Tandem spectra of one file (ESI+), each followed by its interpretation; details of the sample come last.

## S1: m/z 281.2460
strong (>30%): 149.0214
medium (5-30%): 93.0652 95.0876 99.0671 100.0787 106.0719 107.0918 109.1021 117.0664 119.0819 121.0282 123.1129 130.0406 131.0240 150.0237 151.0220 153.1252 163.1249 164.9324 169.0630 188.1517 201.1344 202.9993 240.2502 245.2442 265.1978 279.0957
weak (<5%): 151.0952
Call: Ion formula probably C18H33O2+. A better scan would help confirm this. Much of the strong signal is not assigned to this ion. Retention 426 s.

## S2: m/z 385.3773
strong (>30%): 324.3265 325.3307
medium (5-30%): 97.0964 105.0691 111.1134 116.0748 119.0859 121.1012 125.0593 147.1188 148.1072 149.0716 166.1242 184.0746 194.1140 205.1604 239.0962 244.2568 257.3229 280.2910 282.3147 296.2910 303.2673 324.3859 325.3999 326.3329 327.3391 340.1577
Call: By mass alone: 148.1072 C5H14N3O2+, 121.1012 C9H13+, 119.0859 C9H11+, 105.0691 C8H9+. Retention 429 s.

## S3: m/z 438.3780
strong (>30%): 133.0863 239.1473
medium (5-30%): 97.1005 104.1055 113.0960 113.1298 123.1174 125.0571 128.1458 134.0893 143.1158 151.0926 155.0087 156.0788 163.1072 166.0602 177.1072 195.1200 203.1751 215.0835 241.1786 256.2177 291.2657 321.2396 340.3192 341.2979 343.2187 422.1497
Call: Ion formula probably C23H52NO6+. This spectrum alone may not be enough to confirm it. Confidence 0.54. Retention 432 s.
Peak formulas, by exact mass: 97.1005 C7H13+; 113.0960 C7H13O+; 123.1174 C9H15+; 239.1473 C10H23O6+ (C13H29N lost); 340.3192 C21H42NO2+ (C2H10O4 lost)
Candidates for C23H48O6 [M+NH4]+, with the chance of each: 2-[2-[2-[2-(2-tridecoxyethoxy)ethoxy]ethoxy]ethoxy]ethanol, CCCCCCCCCCCCCOCCOCCOCCOCCOCCO, p=12%; not listed, p=88%

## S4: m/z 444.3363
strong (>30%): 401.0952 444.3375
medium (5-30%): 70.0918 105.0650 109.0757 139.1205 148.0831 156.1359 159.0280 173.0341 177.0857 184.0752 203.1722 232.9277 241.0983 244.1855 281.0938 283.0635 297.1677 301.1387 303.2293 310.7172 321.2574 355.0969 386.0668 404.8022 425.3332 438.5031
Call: By mass alone: 109.0757 C6H9N2+, 105.0650 C3H9N2O2+. Retention 433 s.

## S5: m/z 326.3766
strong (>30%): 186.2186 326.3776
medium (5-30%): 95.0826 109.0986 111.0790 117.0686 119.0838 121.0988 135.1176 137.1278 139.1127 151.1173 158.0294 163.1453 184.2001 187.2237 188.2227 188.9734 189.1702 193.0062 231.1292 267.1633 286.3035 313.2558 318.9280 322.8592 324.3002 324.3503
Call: Ion formula probably C22H48N+. A better scan would help confirm this. Much of the strong signal is not assigned to this ion. Retention 437 s.

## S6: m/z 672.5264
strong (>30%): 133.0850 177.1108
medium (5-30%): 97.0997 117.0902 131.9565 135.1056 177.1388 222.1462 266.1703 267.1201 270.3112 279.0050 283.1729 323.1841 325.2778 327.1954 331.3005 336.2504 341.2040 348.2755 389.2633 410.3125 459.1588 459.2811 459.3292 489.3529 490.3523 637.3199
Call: Ion C34H74NO11+, likely [M+NH4]+ of C34H70O11; structure open. Confidence 0.73. Retention 444 s.
Peak formulas, by exact mass: 117.0902 C6H13O2+; 133.0850 C6H13O3+; 177.1108 C8H17O4+; 283.1729 C12H27O7+; 323.1841 C18H27O5+; 327.1954 C21H27O3+; 331.3005 C23H39O+; 348.2755 C18H38NO5+; 410.3125 C20H44NO7+; 459.2811 C20H43O11+
Candidates for C34H70O11 [M+NH4]+, with the chance of each: CCCCCCCCCCCCCCOCCOCCOCCOCCOCCOCCOCCOCCOCCOCCO, p=18%; CCCCCCCCOCCOCCOCCOCCOCCOCCOCCOCCOCCOCCOCCCCCC, p=7%; CCCCCCCOCCOCCOCCOCCOCCOCCOCCOCCOCCOCCOCCCCCCC, p=5%; CCCCCCCCCCCCOCCOCCOCCOCCOCCOCCOCCOCCOCCOCCOCC, p=4%; not listed, p=66%

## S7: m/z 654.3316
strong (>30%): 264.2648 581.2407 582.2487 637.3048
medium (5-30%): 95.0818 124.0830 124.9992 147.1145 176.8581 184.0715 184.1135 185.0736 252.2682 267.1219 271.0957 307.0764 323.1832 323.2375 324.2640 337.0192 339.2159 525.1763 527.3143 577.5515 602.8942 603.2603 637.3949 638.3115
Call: Ion formula probably C33H54NO8P2+. This spectrum alone may not be enough to confirm it. Confidence 0.57. Retention 447 s.
Peak formulas, by exact mass: 124.9992 C2H6O4P+; 252.2682 C17H34N+; 267.1219 C14H19O5+; 271.0957 C16H15O4+; 323.1832 C18H27O5+; 323.2375 C23H31O+; 324.2640 C16H39NO3P+; 339.2159 C19H31O5+; 525.1763 C25H35O8P2+ (C8H19N lost); 581.2407 C29H43O8P2+ (C4H11N lost); 582.2487 C29H44O8P2+•; 637.3048 C33H51O8P2+ (NH3 lost); 638.3115 C33H52O8P2+•

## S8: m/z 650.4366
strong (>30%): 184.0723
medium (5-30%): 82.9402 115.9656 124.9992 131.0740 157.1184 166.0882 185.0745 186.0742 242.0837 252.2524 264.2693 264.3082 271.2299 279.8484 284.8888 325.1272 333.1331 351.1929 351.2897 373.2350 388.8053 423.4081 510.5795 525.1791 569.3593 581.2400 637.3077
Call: Probably PC 25:1;O, C33H64NO9P, as [M+H]+. Confidence 0.74. Retention 447 s.
Peak formulas, by exact mass: 124.9992 C2H6O4P+; 184.0723 C5H15NO4P+; 264.2693 C18H34N+; 333.1331 C18H21O6+; 351.2897 C22H39O3+; 373.2350 C16H38O7P+; 569.3593 C31H54O7P+ (C2H11NO2 lost)

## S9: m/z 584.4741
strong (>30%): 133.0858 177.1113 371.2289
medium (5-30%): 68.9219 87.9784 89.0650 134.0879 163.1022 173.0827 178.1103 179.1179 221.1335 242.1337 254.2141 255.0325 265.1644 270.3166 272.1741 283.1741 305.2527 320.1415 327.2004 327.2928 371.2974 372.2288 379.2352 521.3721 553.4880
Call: [M+NH4]+ of C30H62O9; a weak lead is CCCCCCCCCCCCCCOCCOCCOCCOCCOCCOCCOCCOCCO or something close to it. Class: Organooxygen compounds. Confidence 0.69. Retention 448 s.
Peak formulas, by exact mass: 133.0858 C6H13O3+; 173.0827 C11H11NO+•; 177.1113 C8H17O4+; 221.1335 C17H17+; 265.1644 C12H25O6+; 270.3166 C18H40N+; 283.1741 C12H27O7+; 327.2004 C14H31O8+; 371.2289 C16H35O9+
Candidates for C30H62O9 [M+NH4]+, with the chance of each: CCCCCCCCCCCCCCOCCOCCOCCOCCOCCOCCOCCOCCO, p=69%; not listed, p=31%

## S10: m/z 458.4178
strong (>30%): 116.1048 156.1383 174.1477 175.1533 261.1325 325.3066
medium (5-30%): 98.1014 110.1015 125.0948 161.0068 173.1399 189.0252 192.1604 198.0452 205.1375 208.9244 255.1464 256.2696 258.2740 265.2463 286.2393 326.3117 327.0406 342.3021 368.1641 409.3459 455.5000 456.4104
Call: Ion formula probably C27H56NO4+. A better scan would help confirm this. Retention 457 s.

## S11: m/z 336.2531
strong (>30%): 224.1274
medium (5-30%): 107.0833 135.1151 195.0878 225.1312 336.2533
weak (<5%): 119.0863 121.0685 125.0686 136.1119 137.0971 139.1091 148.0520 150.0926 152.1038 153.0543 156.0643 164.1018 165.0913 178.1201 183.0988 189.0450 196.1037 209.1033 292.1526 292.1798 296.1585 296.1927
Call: Ion C20H34NO3+, likely [M+H]+ of C20H33NO3; structure open. Confidence 0.76. Retention 459 s.
Peak formulas, by exact mass: 165.0913 C10H13O2+ (C10H21NO lost); 224.1274 C12H18NO3+ (C8H16 lost); 336.2533 precursor

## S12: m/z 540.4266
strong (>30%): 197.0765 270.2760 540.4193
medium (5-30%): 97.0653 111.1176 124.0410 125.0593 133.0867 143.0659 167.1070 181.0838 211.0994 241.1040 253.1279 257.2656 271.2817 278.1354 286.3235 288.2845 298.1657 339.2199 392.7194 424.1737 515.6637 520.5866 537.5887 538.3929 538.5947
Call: Ion formula probably C31H58NO6+. Much of the strong signal is not assigned to this ion. Retention 463 s.

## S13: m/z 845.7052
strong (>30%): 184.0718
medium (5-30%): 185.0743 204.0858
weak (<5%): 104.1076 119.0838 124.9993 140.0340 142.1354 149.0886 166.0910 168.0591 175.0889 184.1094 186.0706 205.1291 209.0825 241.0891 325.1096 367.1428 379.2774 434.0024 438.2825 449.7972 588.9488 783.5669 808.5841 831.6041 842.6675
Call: Tentatively the lipid PC O-40:2 (C48H94NO7P, [M+NH4]+). A better scan would help confirm this. Confidence 0.68. Retention 464 s.
Peak formulas, by exact mass: 140.0340 C6H6NO3+; 184.0718 C9H12O4+•

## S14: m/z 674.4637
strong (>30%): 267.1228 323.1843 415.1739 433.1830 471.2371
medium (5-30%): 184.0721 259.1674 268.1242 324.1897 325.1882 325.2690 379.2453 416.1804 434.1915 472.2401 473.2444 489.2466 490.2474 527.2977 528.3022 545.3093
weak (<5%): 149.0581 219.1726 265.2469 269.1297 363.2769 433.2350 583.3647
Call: [M+NH4]+ of C39H60O8; a weak lead is CC(C)(C)c1cc(CCC(=O)OCC(CO)(CO)COC(=O)CCc2cc(C(C)(C)C)c(O)c(C(C)(C)C)c2)cc(C(C)(C)C)c1O or something close to it. Confidence 0.50. Retention 470 s.
Peak formulas, by exact mass: 219.1726 C15H23O+; 259.1674 C17H23O2+; 267.1228 C14H19O5+; 323.1843 C18H27O5+; 379.2453 C22H35O5+; 416.1804 C23H28O7+•; 433.1830 C23H29O8+; 434.1915 C23H30O8+•; 489.2466 C27H37O8+ (C12H27N lost); 545.3093 C31H45O8+ (C8H19N lost)
Candidates for C39H60O8 [M+NH4]+, with the chance of each: CC(C)(C)c1cc(CCC(=O)OCC(CO)(CO)COC(=O)CCc2cc(C(C)(C)C)c(O)c(C(C)(C)C)c2)cc(C(C)(C)C)c1O, p=45%; not listed, p=55%

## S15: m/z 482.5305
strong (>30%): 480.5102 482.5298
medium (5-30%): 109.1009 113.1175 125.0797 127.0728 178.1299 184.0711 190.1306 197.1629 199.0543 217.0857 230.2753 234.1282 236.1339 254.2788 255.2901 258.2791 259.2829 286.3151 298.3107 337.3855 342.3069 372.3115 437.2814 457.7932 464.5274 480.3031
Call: By mass alone: 109.1009 C8H13+. Formula candidates: C32H68NO+ (35% of fragment height). Retention 478 s.

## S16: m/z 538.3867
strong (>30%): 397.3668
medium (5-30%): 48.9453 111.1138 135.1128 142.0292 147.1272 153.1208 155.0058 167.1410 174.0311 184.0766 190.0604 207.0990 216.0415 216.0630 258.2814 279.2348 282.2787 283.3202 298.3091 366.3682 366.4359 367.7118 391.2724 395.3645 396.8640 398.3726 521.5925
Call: Ion formula probably C27H57NO7P+. Confidence 0.82. Retention 479 s.
Peak formulas, by exact mass: 174.0311 C6H9NO3P+; 184.0766 C12H10NO+; 216.0415 C8H11NO4P+; 216.0630 C5H15NO6P+; 282.2787 C18H36NO+; 298.3091 C19H40NO+; 397.3668 C25H49O3+ (C2H8NO4P lost)

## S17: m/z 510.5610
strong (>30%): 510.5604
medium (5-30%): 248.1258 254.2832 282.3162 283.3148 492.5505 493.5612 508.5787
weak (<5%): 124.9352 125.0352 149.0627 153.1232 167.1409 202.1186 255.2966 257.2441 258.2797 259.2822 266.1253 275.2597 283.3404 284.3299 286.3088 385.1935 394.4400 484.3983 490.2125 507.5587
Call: Ion formula probably C34H72NO+. Retention 493 s.

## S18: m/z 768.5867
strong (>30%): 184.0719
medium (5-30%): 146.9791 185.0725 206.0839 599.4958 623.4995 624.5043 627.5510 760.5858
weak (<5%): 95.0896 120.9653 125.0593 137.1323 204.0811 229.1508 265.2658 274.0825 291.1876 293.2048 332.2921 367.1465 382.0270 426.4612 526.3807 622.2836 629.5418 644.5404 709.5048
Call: Ion formula probably C44H83NO7P+. Confidence 0.64. Retention 507 s.
Peak formulas, by exact mass: 125.0593 C7H9O2+; 137.1323 C10H17+; 184.0719 C5H15NO4P+; 274.0825 C11H17NO5P+; 644.5404 C37H75NO5P+ (C7H8O2 lost)

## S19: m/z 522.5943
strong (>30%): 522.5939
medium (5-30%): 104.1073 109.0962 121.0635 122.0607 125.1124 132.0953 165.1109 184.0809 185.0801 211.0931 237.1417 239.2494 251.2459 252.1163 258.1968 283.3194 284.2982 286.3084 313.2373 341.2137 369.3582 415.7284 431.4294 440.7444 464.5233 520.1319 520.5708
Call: Ion formula probably C36H76N+. A better scan would help confirm this. Much of the strong signal is not assigned to this ion. Retention 511 s.

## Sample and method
Source given for the study: Pseudomonas aeruginosa group
Instrument: maXis
Setting: pH 6
Material: sputum culture in artificial CF medium
Dataset: WinCF pH Experiments
